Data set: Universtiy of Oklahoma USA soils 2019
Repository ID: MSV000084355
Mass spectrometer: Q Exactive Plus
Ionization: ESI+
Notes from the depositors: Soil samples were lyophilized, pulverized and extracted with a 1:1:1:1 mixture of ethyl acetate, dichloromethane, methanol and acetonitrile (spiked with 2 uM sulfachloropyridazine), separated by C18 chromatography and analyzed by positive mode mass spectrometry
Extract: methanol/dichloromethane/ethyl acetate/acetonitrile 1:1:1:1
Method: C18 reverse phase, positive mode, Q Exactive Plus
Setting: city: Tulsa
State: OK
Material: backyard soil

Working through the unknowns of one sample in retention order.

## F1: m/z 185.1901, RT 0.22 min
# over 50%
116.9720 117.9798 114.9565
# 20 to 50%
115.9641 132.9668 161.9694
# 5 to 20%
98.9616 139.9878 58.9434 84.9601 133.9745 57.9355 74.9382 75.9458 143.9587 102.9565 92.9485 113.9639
Likely inorganic or metal-containing ion. Estimated probability 0.80.

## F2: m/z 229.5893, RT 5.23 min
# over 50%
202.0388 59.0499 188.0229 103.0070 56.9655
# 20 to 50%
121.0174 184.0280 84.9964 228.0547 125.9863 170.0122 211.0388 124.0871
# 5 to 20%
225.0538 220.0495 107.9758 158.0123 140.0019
No confident match or formula.

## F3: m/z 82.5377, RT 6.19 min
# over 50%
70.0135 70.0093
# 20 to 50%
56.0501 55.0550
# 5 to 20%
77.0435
Unknown.

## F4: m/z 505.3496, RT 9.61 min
# over 50%
505.3489 [C28H50NaO6+ precursor]
# 5 to 20%
393.2245 [C20H34NaO6+ (C8H16 lost)] 281.0986 [C12H18NaO6+]
# up to 5%
471.9290 314.3862 487.6521 165.9959
Tentative composition C28H50NaO6+. This scan alone may not settle the call. Estimated probability 0.72.

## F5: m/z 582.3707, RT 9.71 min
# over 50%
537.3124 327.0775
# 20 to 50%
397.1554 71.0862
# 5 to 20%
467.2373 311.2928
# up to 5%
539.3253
Neutral losses: C2H7N to 537.3124. By mass alone: 71.0862 C5H11+.

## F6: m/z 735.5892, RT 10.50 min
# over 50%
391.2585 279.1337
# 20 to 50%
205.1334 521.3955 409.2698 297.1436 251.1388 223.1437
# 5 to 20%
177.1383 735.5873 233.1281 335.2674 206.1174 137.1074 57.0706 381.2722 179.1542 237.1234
By mass alone: 137.1074 C8H13N2+, 57.0706 C4H9+. Tentative formulas, best first: C43H79N2O7+ (100% of fragment height).

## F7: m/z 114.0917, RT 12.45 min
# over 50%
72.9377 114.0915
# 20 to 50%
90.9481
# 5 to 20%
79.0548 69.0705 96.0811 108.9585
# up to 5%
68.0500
Tentative composition C6H12NO+. Some main peaks are unassigned, so the spectrum may be mixed.
